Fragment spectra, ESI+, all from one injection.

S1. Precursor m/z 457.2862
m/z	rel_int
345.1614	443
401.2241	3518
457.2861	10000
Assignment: Ion formula probably C28H42O3P+. This scan alone may not settle the call. Confidence 0.66. Eluted at 43.8 min.
Assigned peaks: 457.2861 precursor | 401.2241 C24H34O3P+ (loss of C4H8) | 345.1614 C20H26O3P+ (loss of C8H16)

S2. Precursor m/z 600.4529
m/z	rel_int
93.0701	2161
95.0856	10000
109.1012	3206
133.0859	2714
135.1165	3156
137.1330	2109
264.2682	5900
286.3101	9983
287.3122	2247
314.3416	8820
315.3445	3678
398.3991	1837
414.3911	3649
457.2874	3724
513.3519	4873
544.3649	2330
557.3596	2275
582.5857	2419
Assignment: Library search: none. No confident formula. Fragments with one fitting formula: 137.1330 C10H17+, 135.1165 C10H15+, 109.1012 C8H13+, 95.0856 C7H11+, 93.0701 C7H9+. Eluted at 43.8 min.

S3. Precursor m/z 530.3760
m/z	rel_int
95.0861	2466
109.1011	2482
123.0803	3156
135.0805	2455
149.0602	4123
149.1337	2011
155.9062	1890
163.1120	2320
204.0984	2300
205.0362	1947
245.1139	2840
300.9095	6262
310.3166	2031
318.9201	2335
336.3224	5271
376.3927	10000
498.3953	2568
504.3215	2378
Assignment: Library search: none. No confident formula. Fragments with one fitting formula: 163.1120 C11H15O+, 109.1011 C8H13+, 95.0861 C7H11+. Eluted at 44.0 min.

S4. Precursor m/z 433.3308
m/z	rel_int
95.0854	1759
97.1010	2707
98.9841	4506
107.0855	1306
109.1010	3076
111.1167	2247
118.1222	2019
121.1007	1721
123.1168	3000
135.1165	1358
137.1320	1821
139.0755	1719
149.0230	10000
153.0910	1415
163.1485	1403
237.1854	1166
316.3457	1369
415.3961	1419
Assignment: Ion formula probably C27H45O4+. Confidence 0.83. Eluted at 44.1 min.
Assigned peaks: 237.1854 C15H25O2+ (loss of C12H20O2) | 163.1485 C12H19+ | 153.0910 C9H13O2+ | 149.0230 C8H5O3+ | 139.0755 C8H11O2+ | 137.1320 C10H17+ | 135.1165 C10H15+ | 123.1168 C9H15+ | 121.1007 C9H13+ | 111.1167 C8H15+ | 109.1010 C8H13+ | 107.0855 C8H11+ | 97.1010 C7H13+ | 95.0854 C7H11+

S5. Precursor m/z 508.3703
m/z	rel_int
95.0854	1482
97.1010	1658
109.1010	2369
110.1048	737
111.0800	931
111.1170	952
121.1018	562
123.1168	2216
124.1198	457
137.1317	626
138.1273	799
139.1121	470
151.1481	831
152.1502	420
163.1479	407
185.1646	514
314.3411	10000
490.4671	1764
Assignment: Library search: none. No confident formula. Fragments with one fitting formula: 151.1481 C11H19+, 138.1273 C9H16N+, 137.1317 C10H17+, 123.1168 C9H15+, 121.1018 C9H13+, 111.1170 C8H15+, 109.1010 C8H13+, 97.1010 C7H13+, 95.0854 C7H11+. Eluted at 44.1 min.

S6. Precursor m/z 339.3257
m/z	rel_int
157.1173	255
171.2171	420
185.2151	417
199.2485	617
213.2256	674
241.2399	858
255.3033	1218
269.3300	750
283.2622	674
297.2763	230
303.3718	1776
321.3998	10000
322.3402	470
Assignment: Ion formula probably C22H43O2+. Some main peaks are unassigned, so the spectrum may be mixed. Eluted at 44.2 min.

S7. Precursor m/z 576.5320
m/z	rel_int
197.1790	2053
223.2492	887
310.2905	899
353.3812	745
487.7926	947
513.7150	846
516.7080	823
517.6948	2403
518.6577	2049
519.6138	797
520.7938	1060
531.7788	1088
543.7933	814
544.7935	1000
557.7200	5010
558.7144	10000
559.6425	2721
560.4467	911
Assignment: Reads as inorganic or metal-containing ion. Confidence 0.65. Eluted at 44.4 min.

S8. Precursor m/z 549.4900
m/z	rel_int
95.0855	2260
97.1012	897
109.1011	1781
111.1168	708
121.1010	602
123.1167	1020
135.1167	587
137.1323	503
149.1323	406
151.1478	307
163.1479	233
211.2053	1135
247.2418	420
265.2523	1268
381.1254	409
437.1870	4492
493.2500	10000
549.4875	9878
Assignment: Ion formula probably C35H65O4+. Eluted at 44.5 min.

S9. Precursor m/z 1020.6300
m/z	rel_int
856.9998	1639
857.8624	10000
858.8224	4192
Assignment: Ion formula probably C50H93NNaO18+. The selected precursor is its M+2 isotope peak. Eluted at 44.5 min.

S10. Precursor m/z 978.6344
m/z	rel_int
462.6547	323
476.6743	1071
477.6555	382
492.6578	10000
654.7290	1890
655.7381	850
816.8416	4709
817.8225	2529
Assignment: The ion is C50H92NO17+. This scan alone may not settle the call. Some main peaks are unassigned, so the spectrum may be mixed. Eluted at 44.5 min.

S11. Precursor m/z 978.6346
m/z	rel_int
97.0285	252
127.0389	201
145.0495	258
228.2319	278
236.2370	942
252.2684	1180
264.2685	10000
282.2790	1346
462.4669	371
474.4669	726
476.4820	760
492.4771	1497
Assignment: Tentatively iGb3Cer d18:1/14:0, CCCCCCCCCCCCCC=CC(O)C(COC1OC(CO)C(OC2OC(CO)C(O)C(OC3OC(CO)C(O)C(O)C3O)C2O)C(O)C1O)NC(=O)CCCCCCCCCCCCC or a related isomer (C50H93NO18, [M+H-H2O]+). Likely class: Sphingolipids. Confidence 0.53. Eluted at 44.6 min.
Assigned peaks: 492.4771 C32H62NO2+ | 476.4820 C32H62NO+ | 474.4669 C32H60NO+ | 282.2790 C18H36NO+ | 264.2685 C18H34N+ | 252.2684 C17H34N+ | 236.2370 C16H30N+
Candidates for C50H93NO18 [M+H-H2O]+, with the chance of each: CCCCCCCCCCCCCC=CC(O)C(COC1OC(CO)C(OC2OC(CO)C(OC3OC(CO)C(O)C(O)C3O)C(O)C2O)C(O)C1O)NC(=O)CCCCCCCCCCCCC 0.24 | iGb3Cer d18:1/14:0, CCCCCCCCCCCCCC=CC(O)C(COC1OC(CO)C(OC2OC(CO)C(O)C(OC3OC(CO)C(O)C(O)C3O)C2O)C(O)C1O)NC(=O)CCCCCCCCCCCCC 0.14 | none of these 0.62

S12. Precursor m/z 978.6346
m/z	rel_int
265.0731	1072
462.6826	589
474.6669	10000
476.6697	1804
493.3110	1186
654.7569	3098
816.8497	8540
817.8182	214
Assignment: The ion is C50H92NO17+. This scan alone may not settle the call. Some main peaks are unassigned, so the spectrum may be mixed. Eluted at 44.6 min.

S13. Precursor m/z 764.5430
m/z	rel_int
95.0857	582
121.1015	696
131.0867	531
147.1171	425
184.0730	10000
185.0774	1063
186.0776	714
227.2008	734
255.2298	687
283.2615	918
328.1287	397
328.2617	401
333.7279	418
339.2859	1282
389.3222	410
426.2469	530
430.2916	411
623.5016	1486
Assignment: A weak lead: PC 32:1;O2, C40H78NO10P, [M+H]+. This scan alone may not settle the call. Confidence 0.69. Eluted at 44.6 min.
Assigned peaks: 623.5016 C34H72O7P+ (loss of C6H7NO3) | 430.2916 C19H45NO7P+ | 389.3222 C29H41+ | 328.2617 C22H34NO+ | 283.2615 C18H35O2+ | 227.2008 C14H27O2+ | 184.0730 C5H15NO4P+ | 147.1171 C11H15+ | 121.1015 C9H13+ | 95.0857 C7H11+

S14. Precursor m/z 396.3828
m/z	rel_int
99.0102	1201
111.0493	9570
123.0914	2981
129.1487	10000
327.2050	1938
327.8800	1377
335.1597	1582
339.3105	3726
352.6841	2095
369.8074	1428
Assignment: Ion formula probably C25H50NO2+. This scan alone may not settle the call. Some main peaks are unassigned, so the spectrum may be mixed. Eluted at 44.7 min.

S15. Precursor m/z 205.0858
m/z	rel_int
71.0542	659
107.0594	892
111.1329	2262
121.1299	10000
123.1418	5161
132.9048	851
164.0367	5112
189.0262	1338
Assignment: Ion formula probably C12H13O3+. This scan alone may not settle the call. Some main peaks are unassigned, so the spectrum may be mixed. Eluted at 44.9 min.

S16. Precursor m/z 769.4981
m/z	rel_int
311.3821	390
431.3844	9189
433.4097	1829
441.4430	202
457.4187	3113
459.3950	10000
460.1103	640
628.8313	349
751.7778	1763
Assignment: Ion formula probably C40H75NaO10P+. This ion alone may not settle the call. Confidence 0.69. Eluted at 45.0 min.
Assigned peaks: 459.3950 C27H56O3P+ | 431.3844 C27H52NaO2+

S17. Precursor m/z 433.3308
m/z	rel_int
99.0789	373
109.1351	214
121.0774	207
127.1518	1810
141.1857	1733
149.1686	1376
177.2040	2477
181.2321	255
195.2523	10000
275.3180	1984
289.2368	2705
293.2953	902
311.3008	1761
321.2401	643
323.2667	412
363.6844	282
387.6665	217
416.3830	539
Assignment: Ion formula probably C27H45O4+. Some main peaks are unassigned, so the spectrum may be mixed. Eluted at 45.2 min.

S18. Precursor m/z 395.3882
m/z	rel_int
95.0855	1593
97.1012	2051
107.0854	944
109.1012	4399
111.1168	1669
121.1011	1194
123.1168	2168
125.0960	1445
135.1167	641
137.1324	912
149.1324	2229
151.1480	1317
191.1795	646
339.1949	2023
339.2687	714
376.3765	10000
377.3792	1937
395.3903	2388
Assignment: Ion C26H51O2+, likely [M+H]+ of C26H50O2; structure open. Confidence 0.74. Eluted at 45.2 min.
Assigned peaks: 395.3903 precursor | 191.1795 C14H23+ | 151.1480 C11H19+ | 149.1324 C11H17+ | 137.1324 C10H17+ | 135.1167 C10H15+ | 125.0960 C8H13O+ | 123.1168 C9H15+ | 121.1011 C9H13+ | 111.1168 C8H15+ | 109.1012 C8H13+ | 107.0854 C8H11+ | 97.1012 C7H13+ | 95.0855 C7H11+

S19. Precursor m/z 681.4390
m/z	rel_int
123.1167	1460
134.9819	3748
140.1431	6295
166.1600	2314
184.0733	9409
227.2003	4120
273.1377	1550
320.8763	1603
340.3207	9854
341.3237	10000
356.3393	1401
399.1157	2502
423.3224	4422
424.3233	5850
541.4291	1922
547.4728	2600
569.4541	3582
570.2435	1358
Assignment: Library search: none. No confident formula. Fragments with one fitting formula: 140.1431 C9H18N+, 123.1167 C9H15+. Eluted at 45.2 min.

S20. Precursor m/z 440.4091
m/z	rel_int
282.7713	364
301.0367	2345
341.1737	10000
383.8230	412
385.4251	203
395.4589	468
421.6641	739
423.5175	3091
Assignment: The ion is C27H54NO3+. This scan alone may not settle the call. Some main peaks are unassigned, so the spectrum may be mixed. Eluted at 45.3 min.

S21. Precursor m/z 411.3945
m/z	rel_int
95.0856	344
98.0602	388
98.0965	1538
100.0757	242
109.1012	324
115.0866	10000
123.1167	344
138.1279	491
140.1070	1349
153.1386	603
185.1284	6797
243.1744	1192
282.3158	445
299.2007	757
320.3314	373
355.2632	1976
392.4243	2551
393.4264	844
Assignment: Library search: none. Formula candidates: C25H51N2O2+ 0.13. Fragments with one fitting formula: 153.1386 C9H17N2+, 115.0866 C5H11N2O+, 98.0965 C6H12N+. Eluted at 45.4 min.

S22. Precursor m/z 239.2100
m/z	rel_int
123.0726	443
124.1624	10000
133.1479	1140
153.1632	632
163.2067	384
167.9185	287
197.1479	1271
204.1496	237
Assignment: The ion is C14H27N2O+. This scan alone may not settle the call. Some main peaks are unassigned, so the spectrum may be mixed. Eluted at 45.6 min.

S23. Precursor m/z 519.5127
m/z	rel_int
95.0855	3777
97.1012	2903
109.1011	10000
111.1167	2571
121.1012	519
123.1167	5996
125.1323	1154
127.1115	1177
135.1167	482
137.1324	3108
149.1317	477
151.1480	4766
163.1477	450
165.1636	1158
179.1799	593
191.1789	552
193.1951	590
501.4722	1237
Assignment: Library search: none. Formula candidates: C35H67O2+ 0.84. Under C35H67O2+: assigned ions: 193.1951 C14H25+, 191.1789 C14H23+, 179.1799 C13H23+, 165.1636 C12H21+, 163.1477 C12H19+, 151.1480 C11H19+, 149.1317 C11H17+, 137.1324 C10H17+, 135.1167 C10H15+, 127.1115 C8H15O+, 125.1323 C9H17+, 123.1167 C9H15+, 121.1012 C9H13+, 111.1167 C8H15+, 109.1011 C8H13+, 97.1012 C7H13+, 95.0855 C7H11+. Eluted at 45.7 min.

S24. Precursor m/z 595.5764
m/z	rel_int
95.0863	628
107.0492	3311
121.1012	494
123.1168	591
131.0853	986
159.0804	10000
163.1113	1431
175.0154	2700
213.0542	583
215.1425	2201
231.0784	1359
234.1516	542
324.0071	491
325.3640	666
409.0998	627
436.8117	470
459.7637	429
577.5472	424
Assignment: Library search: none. Formula candidates: C37H75N2O3+ 0.47. Fragments with one fitting formula: 131.0853 C10H11+, 123.1168 C9H15+, 95.0863 C7H11+. Eluted at 45.8 min.

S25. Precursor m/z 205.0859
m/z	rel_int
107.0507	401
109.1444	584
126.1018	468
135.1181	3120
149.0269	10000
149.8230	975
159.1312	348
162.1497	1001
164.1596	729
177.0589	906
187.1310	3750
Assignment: Ion formula probably C12H13O3+. This scan alone may not settle the call. Some main peaks are unassigned, so the spectrum may be mixed. Eluted at 46.0 min.

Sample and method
Organism or sample type: Homo sapiens
Acquired on: LTQ Orbitrap Velos
Treatment: mock infection
Time: 36 h
Material: primary human airway epithelial cells
Method: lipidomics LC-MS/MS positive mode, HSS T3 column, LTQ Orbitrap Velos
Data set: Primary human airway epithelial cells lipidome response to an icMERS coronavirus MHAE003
